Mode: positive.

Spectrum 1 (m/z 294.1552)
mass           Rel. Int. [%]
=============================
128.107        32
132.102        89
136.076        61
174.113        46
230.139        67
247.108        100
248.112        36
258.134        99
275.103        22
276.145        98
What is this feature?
C12H24NO7+; most likely C12H23NO7 as [M+H]+. No structure assigned. Class: Carboxylic acids and derivatives. It comes off at 37 s.
Assigned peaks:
- 276.145 C12H22NO6+
- 258.134 C12H20NO5+
- 230.139 C11H20NO4+
- 174.113 C8H16NO3+
- 136.076 C8H10NO+
- 132.102 C6H14NO2+
- 128.107 C7H14NO+

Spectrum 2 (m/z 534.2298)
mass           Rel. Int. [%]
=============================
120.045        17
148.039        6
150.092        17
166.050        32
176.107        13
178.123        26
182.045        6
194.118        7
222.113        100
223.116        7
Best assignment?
Low-mass fragments fit 150.092 C9H12NO+. Formula candidates: C22H36N3O12+, score 0.21. It comes off at 37 s.

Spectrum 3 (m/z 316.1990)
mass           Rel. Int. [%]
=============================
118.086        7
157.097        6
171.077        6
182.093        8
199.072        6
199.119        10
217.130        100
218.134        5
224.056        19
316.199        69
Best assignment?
Low-mass fragments fit 171.077 C7H11N2O3+, 157.097 C7H13N2O2+, 118.086 C5H12NO2+. Formula candidates: C13H26N5O4+, score 0.42. It comes off at 39 s.

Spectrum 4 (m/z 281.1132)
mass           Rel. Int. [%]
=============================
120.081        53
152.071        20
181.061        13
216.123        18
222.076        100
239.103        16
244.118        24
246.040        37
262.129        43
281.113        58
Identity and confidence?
C13H17N2O5+; most likely C13H16N2O5 as [M+H]+. No structure assigned. It comes off at 41 s.
Assigned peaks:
- 281.113 C13H17N2O5+ (precursor)
- 239.103 C11H15N2O4+
- 222.076 C11H12NO4+
- 181.061 C8H9N2O3+
- 152.071 C8H10NO2+

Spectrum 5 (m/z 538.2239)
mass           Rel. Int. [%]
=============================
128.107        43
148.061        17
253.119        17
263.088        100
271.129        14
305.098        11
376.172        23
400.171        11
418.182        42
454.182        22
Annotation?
C21H36N3O13+; most likely C21H35N3O13 as [M+H]+. No structure assigned. It comes off at 44 s.
Assigned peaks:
- 454.182 C20H28N3O9+
- 418.182 C17H28N3O9+
- 400.171 C17H26N3O8+
- 376.172 C15H26N3O8+
- 305.098 C11H17N2O8+
- 271.129 C12H19N2O5+
- 263.088 C9H15N2O7+
- 253.119 C12H17N2O4+
- 148.061 C5H10NO4+
- 128.107 C7H14NO+

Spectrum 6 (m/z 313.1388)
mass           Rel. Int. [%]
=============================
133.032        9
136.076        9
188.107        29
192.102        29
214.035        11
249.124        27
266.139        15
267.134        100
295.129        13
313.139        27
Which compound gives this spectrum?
C14H21N2O6+; most likely C14H20N2O6 as [M+H]+. No structure assigned. Class: Carboxylic acids and derivatives. It comes off at 46 s.
Assigned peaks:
- 313.139 C14H21N2O6+ (precursor)
- 295.129 C14H19N2O5+
- 267.134 C13H19N2O4+
- 249.124 C13H17N2O3+
- 214.035 C8H8NO6+
- 192.102 C11H14NO2+
- 188.107 C12H14NO+
- 136.076 C8H10NO+

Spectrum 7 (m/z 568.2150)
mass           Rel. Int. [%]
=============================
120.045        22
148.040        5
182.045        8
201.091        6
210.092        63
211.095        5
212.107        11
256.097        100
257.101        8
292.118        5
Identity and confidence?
Formula candidates: C28H35NNaO10+, score 0.21. It comes off at 68 s.

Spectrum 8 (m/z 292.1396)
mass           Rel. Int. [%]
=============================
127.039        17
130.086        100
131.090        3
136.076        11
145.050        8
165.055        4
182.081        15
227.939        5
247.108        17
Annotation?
Ion formula probably C12H22NO7+. It comes off at 76 s.
Assigned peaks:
- 182.081 C9H12NO3+
- 165.055 C9H9O3+
- 145.050 C6H9O4+
- 136.076 C8H10NO+
- 130.086 C6H12NO2+
- 127.039 C6H7O3+

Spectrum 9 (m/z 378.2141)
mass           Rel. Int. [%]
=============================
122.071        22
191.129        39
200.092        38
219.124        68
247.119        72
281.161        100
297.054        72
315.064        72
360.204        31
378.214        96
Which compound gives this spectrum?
C18H28N5O4+; most likely C18H27N5O4 as [M+H]+. No structure assigned. It comes off at 91 s.
Assigned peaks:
- 378.214 C18H28N5O4+ (precursor)
- 360.204 C18H26N5O3+
- 281.161 C13H21N4O3+
- 247.119 C12H15N4O2+
- 219.124 C11H15N4O+
- 200.092 C9H14NO4+
- 191.129 C10H15N4+
- 122.071 C6H8N3+

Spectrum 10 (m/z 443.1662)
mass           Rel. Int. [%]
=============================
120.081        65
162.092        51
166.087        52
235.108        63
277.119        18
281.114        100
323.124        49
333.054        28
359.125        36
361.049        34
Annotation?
Mass differences fit C6H10O5 to 281.114. Formula candidates: C19H27N2O10+, score 0.46. It comes off at 95 s.

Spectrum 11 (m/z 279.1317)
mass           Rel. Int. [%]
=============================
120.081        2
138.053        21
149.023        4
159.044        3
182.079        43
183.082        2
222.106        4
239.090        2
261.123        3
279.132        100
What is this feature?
Formula candidates: C12H20N2NaO4+, score 0.13. It comes off at 129 s.

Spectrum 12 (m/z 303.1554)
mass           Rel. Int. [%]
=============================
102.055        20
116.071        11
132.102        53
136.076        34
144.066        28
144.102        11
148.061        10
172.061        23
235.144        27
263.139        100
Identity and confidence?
Ion formula probably C13H23N2O6+. It comes off at 130 s.
Assigned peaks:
- 172.061 C7H10NO4+
- 148.061 C5H10NO4+
- 144.102 C7H14NO2+
- 144.066 C6H10NO3+
- 136.076 C8H10NO+
- 132.102 C6H14NO2+
- 116.071 C5H10NO2+
- 102.055 C4H8NO2+

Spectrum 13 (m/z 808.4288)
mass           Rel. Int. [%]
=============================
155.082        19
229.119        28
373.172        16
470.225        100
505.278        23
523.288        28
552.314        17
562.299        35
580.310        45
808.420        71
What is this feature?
Low-mass fragments fit 155.082 C7H11N2O2+. It comes off at 134 s.

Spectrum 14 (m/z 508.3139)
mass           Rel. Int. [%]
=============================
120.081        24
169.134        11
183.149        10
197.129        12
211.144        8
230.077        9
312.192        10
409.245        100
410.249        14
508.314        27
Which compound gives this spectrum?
C25H42N5O6+; most likely C25H41N5O6 as [M+H]+. No structure assigned. Class: Polypeptides. A better scan would help confirm this. It comes off at 141 s.
Assigned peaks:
- 508.314 C25H42N5O6+ (precursor)
- 409.245 C20H33N4O5+
- 312.192 C15H26N3O4+
- 230.077 C8H12N3O5+
- 211.144 C11H19N2O2+
- 197.129 C10H17N2O2+
- 183.149 C10H19N2O+
- 169.134 C9H17N2O+

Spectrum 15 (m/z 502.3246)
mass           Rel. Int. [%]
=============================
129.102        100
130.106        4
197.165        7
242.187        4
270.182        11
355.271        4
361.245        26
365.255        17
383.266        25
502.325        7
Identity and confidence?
Ion formula probably C23H44N5O7+. It comes off at 147 s.
Assigned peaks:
- 502.325 C23H44N5O7+ (precursor)
- 383.266 C19H35N4O4+
- 361.245 C16H33N4O5+
- 355.271 C18H35N4O3+
- 270.182 C13H24N3O3+
- 197.165 C11H21N2O+
- 129.102 C6H13N2O+

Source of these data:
Sample origin: Bacillus sp. OV752
Instrument: Q Exactive
Material: culture supernatant
Extract: methanol-water (1:1)
Medium: R2A
Method: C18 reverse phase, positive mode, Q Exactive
Strain: Bacillus sp. OV752
Title: Populus trees 153 microbial isolates
